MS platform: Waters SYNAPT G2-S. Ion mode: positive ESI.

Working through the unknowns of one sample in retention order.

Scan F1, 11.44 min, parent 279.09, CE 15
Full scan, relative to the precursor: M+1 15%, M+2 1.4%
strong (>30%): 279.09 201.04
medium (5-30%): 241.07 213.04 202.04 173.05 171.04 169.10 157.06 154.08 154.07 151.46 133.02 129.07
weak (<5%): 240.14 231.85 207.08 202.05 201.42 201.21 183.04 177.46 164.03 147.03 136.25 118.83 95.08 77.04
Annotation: [M+H]+ of C18H15OP; best candidate, uncertain: Triphenylphosphine oxide, O=P(c1ccccc1)(c1ccccc1)c1ccccc1. A better scan would help confirm this.
Candidates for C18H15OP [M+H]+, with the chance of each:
- 0.57 Triphenylphosphine oxide, O=P(c1ccccc1)(c1ccccc1)c1ccccc1
- 0.43 other

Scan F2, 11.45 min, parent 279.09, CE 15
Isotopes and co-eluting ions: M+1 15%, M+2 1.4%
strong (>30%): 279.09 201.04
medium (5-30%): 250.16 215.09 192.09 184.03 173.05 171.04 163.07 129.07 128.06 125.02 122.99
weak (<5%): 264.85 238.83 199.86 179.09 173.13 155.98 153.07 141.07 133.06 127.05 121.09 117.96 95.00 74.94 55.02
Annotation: [M+H]+ of C18H15OP; best candidate, uncertain: Triphenylphosphine oxide, O=P(c1ccccc1)(c1ccccc1)c1ccccc1. A better scan would help confirm this.
Candidates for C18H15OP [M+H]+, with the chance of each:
- 0.57 Triphenylphosphine oxide, O=P(c1ccccc1)(c1ccccc1)c1ccccc1
- 0.43 other

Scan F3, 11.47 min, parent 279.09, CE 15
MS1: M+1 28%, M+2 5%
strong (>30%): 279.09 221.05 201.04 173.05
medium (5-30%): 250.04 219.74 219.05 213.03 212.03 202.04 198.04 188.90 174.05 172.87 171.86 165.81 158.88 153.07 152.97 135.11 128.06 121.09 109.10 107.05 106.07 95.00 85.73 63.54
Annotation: The ion is C18H16OP+. A better scan would help confirm this.

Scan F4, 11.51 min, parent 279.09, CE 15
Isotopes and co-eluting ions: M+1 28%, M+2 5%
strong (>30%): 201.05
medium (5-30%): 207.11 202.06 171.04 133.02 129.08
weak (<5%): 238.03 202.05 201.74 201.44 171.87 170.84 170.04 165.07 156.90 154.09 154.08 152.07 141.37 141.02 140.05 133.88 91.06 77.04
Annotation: The ion is C18H16OP+. A better scan would help confirm this.

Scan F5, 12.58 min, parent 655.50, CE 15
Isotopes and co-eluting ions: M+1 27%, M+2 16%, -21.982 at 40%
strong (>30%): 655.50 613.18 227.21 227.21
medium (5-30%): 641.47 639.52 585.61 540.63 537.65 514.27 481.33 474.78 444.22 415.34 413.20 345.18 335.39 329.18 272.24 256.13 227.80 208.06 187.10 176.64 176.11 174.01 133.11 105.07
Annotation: Tentative composition C34H71O11+. The call may need more than this one scan.

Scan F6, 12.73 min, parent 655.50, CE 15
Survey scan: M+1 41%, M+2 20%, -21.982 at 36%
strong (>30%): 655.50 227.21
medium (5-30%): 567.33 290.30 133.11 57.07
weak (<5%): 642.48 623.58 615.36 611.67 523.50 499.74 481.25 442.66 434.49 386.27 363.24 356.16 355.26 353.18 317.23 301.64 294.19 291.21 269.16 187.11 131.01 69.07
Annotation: Tentative composition C34H71O11+. The call may need more than this one scan.

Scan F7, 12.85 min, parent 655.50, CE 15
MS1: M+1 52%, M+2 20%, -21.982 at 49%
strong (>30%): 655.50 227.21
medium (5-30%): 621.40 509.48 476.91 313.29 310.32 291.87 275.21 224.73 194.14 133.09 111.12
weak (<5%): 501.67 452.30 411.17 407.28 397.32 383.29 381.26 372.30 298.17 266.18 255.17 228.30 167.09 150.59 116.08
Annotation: Tentative composition C34H71O11+. The call may need more than this one scan.

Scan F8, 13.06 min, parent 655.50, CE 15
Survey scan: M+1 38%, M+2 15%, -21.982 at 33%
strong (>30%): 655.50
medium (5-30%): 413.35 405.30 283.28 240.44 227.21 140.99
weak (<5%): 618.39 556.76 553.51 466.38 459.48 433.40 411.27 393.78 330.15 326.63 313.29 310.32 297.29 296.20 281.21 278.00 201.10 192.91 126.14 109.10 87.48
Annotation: Tentative composition C34H71O11+. The call may need more than this one scan.

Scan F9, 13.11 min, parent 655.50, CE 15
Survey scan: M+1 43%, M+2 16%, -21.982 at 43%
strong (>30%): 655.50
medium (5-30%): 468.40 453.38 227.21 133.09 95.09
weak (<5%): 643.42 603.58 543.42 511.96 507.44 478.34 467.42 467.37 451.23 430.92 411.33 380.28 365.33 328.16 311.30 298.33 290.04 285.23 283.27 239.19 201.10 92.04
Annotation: Tentative composition C34H71O11+. The call may need more than this one scan.

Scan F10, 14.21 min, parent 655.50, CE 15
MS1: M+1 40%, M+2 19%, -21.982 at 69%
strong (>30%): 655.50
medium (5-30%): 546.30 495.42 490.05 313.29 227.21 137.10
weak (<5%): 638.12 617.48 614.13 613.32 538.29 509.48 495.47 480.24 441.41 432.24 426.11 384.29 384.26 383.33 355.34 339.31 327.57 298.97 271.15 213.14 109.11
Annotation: Tentative composition C34H71O11+. The call may need more than this one scan.

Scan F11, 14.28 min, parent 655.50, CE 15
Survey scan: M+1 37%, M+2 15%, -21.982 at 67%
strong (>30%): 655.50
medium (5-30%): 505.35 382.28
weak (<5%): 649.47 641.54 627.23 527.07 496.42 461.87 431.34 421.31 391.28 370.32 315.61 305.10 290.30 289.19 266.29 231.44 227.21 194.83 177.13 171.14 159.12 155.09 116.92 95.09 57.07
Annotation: Tentative composition C34H71O11+. The call may need more than this one scan.

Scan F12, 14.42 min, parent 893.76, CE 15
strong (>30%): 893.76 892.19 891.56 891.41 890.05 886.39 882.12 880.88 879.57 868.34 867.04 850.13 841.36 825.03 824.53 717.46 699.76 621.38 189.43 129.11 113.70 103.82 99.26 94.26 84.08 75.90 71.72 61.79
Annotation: Likely multiply charged ion. Another ion of the same compound would help confirm this. The spectrum may be mixed.

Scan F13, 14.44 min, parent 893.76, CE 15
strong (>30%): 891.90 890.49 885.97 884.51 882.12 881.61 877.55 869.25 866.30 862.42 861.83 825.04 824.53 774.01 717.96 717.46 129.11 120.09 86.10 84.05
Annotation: Likely multiply charged ion. Another ion of the same compound would help confirm this. The spectrum may be mixed.

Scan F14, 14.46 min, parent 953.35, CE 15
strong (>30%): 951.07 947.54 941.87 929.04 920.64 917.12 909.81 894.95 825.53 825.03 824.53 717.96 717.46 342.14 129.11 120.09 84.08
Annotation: Likely multiply charged ion. Another ion of the same compound would help confirm this. The spectrum may be mixed.

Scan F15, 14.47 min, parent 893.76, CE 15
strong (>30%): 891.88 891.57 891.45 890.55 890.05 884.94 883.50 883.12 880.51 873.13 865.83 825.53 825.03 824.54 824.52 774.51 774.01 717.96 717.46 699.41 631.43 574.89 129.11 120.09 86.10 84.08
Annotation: Likely multiply charged ion. Another ion of the same compound would help confirm this. The spectrum may be mixed.

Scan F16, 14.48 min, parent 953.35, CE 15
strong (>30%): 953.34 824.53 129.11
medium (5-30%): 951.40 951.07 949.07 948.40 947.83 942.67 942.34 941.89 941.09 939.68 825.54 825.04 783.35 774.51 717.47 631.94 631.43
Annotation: Likely multiply charged ion. Another ion of the same compound would help confirm this. The spectrum may be mixed.

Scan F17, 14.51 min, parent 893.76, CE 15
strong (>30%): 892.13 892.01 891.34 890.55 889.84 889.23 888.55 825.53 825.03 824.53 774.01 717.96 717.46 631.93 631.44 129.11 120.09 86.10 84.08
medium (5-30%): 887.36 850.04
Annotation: Likely multiply charged ion. Another ion of the same compound would help confirm this. The spectrum may be mixed.

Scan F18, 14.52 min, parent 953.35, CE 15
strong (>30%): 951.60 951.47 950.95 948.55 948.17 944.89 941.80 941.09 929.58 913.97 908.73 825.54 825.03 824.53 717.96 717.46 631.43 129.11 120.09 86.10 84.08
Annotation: Likely multiply charged ion. Another ion of the same compound would help confirm this. The spectrum may be mixed.

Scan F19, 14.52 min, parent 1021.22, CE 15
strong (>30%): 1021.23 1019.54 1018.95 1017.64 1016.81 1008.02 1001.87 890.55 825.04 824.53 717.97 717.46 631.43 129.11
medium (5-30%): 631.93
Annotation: Likely multiply charged ion. Another ion of the same compound would help confirm this. The spectrum may be mixed.
